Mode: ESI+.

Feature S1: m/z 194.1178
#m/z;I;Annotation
84.0890;54;
84.9602;44;
90.9060;46;
107.0484;226;C7H7O+ loss of C4H9NO
108.0519;58;
132.9281;38;
135.0439;1000;C8H7O2+ loss of C3H9N
136.0512;170;C8H8O2+•
149.9078;42;
150.9376;47;
166.9274;38;
170.9567;56;
Call: The ion is C11H16NO2+. A better scan would help confirm this. Retention time: 230 s.

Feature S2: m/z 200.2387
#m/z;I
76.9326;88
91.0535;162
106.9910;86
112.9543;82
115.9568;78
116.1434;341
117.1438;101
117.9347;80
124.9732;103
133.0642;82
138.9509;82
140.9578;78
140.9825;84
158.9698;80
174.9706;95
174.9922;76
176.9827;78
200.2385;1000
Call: The ion is C13H30N+. A better scan would help confirm this. Retention time: 233 s.

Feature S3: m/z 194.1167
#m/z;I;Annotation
83.9281;66;
93.0679;94;
95.0873;109;
107.0485;783;C7H7O+ loss of C4H9NO
108.0506;127;
130.9303;86;
135.0447;1000;C8H7O2+ loss of C3H9N
136.0496;225;
136.9314;86;
142.9735;88;
147.9556;49;
152.9561;82;
164.1170;115;
170.9719;90;
191.0410;80;
192.1380;70;
Call: The ion is C11H16NO2+. A better scan would help confirm this. Retention time: 264 s.

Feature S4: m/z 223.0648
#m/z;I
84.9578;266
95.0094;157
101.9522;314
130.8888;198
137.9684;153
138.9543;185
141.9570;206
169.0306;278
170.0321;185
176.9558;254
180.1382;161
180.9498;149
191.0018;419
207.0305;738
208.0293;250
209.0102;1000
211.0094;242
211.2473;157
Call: Ion formula probably C9H19S3+. A better scan would help confirm this. Some main peaks are unassigned, so the spectrum may be mixed. Retention time: 271 s.

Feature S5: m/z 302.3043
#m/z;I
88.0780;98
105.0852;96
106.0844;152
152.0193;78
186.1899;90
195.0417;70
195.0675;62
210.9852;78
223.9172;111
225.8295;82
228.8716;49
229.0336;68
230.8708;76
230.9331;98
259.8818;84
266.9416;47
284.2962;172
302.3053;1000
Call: Ion formula probably C18H40NO2+. Retention time: 305 s.

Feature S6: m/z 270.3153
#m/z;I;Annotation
84.9599;18;
85.1024;37;
102.1297;45;
109.1155;20;
114.1342;16;
140.8572;14;
148.9422;25;
175.0324;16;
176.9356;17;
184.2071;36;
186.2211;458;C12H28N+ loss of C6H12
187.2239;121;
190.0067;16;
214.0191;15;
217.0625;27;
270.3155;1000;C18H40N+ (precursor)
Call: The ion is C18H40N+. A better scan would help confirm this. Retention time: 313 s.

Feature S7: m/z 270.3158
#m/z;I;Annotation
84.9603;19;
85.0999;32;
102.1281;104;C6H16N+
158.1920;26;
182.8955;20;
184.2057;71;C12H26N+ loss of C6H14
186.2226;626;C12H28N+ loss of C6H12
187.2258;72;
210.9147;28;
212.8952;21;
270.3151;1000;C18H40N+ (precursor)
Call: The ion is C18H40N+. A better scan would help confirm this. Retention time: 314 s.

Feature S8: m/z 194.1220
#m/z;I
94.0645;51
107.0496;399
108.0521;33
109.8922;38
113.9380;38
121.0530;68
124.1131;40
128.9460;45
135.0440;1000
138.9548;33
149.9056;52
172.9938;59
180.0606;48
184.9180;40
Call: No confident formula. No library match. Retention time: 317 s.

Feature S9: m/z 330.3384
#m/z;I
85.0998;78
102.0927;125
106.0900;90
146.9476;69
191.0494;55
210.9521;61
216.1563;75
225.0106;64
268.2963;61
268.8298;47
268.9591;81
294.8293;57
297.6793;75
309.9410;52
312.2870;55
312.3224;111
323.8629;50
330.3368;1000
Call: Ion formula probably C20H44NO2+. A better scan would help confirm this. Retention time: 347 s.

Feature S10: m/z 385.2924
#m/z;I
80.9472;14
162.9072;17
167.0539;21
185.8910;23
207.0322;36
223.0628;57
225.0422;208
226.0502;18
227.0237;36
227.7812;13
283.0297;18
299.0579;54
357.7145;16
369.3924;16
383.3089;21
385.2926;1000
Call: Likely siloxane background ion. Retention time: 394 s.

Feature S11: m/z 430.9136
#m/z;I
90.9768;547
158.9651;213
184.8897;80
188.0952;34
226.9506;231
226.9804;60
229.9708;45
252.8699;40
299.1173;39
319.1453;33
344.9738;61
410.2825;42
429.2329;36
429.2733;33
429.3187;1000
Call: Likely inorganic or metal-containing ion. Retention time: 404 s.

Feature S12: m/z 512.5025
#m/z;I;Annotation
85.1018;41;C6H13+
88.0756;40;
90.9752;44;
128.9588;89;
174.9562;51;
185.8912;41;
211.0815;52;
230.2542;51;
256.2642;556;C16H34NO+
257.2676;115;
274.2744;101;C16H36NO2+
283.2641;1000;C18H35O2+
283.3116;59;
284.2741;156;
309.2872;38;
311.2943;81;C20H39O2+
411.3153;49;
512.5038;662;C32H66NO3+ (precursor)
Call: The ion is C32H66NO3+. A better scan would help confirm this. Retention time: 404 s.

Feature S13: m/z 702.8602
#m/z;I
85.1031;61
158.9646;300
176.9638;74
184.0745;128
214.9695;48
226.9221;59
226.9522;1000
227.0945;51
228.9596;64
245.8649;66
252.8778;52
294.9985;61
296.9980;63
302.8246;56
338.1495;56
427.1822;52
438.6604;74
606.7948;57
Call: Probably not a sample metabolite as such: salt cluster ion, C7H14O21P2Na9+. A better scan would help confirm this. Retention time: 405 s.

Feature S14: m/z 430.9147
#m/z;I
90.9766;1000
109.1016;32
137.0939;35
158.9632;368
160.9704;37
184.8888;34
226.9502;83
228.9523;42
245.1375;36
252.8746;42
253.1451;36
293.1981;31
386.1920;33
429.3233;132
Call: Probably not a sample metabolite as such: salt cluster ion, C6H6O12Na7+. Retention time: 405 s.

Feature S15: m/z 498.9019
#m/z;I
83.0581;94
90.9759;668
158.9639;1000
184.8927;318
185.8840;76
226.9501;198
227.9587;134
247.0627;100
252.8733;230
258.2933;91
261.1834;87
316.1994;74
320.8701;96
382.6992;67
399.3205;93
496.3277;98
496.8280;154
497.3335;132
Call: Likely inorganic or metal-containing ion. A better scan would help confirm this. Retention time: 408 s.

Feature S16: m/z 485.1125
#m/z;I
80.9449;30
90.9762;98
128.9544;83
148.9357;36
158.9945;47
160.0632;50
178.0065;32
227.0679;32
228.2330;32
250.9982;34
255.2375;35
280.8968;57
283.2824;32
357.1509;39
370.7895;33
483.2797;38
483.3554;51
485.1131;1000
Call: Ion formula probably C23H21F3N2NaO3S+. Another ion of the same compound would help confirm this. Retention time: 408 s.

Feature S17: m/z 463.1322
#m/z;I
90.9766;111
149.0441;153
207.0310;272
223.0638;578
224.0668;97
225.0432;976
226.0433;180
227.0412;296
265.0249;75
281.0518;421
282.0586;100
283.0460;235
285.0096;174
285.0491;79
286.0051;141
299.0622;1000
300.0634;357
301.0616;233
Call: No confident formula. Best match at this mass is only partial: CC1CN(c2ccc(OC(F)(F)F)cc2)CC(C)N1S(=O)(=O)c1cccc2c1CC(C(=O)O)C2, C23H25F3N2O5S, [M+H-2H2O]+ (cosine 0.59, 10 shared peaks). Retention time: 410 s.

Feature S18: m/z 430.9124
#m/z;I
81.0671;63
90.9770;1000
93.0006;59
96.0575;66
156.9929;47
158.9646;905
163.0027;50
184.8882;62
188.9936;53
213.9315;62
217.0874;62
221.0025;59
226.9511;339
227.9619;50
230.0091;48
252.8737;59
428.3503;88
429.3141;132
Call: Probably not a sample metabolite as such: salt cluster ion, C6H6O12Na7+. Retention time: 411 s.

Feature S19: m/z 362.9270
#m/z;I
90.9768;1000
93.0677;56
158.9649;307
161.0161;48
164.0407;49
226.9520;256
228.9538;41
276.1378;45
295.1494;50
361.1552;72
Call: Likely inorganic or metal-containing ion. Retention time: 411 s.

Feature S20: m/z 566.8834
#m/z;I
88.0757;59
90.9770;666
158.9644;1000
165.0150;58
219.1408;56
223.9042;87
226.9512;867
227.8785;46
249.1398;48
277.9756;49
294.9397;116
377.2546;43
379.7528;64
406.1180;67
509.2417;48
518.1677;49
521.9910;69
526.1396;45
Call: Likely inorganic or metal-containing ion. Retention time: 411 s.

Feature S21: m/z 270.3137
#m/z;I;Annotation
85.1009;33;C6H13+
86.0309;24;
102.1253;16;
109.0992;35;
124.1120;20;
184.2019;22;
186.2209;224;C12H28N+ loss of C6H12
187.2262;66;
210.0900;24;
229.1274;29;
229.1572;40;
254.2411;16;
266.9883;21;
270.3153;1000;C18H40N+ (precursor)
Call: The ion is C18H40N+. A better scan would help confirm this. Retention time: 412 s.

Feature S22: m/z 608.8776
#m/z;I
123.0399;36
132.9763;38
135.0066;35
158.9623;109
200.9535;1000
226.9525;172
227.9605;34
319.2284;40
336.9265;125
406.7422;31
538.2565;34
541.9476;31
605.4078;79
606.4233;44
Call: Likely inorganic or metal-containing ion. Retention time: 412 s.

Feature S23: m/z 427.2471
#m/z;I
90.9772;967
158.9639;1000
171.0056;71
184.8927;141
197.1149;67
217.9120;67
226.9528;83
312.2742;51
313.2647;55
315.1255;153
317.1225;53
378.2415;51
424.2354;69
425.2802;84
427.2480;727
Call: Ion formula probably C24H36NaO5+. A better scan would help confirm this. Some main peaks are unassigned, so the spectrum may be mixed. Retention time: 412 s.

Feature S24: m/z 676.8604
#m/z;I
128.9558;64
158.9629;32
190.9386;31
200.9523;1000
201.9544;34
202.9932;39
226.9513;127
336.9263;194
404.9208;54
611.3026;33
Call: Likely inorganic or metal-containing ion. Retention time: 412 s.

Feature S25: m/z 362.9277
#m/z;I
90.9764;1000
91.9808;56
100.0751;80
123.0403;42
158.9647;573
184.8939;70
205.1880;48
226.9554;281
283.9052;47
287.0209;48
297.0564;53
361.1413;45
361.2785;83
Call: Likely inorganic or metal-containing ion. Retention time: 413 s.

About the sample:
Acquired on: maXis
Study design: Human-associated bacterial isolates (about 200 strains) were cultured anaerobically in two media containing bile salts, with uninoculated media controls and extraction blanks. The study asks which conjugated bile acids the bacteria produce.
Sample metadata: method: polar C18 reverse phase, positive ESI, maXis Q-ToF; run type: blank
Dataset: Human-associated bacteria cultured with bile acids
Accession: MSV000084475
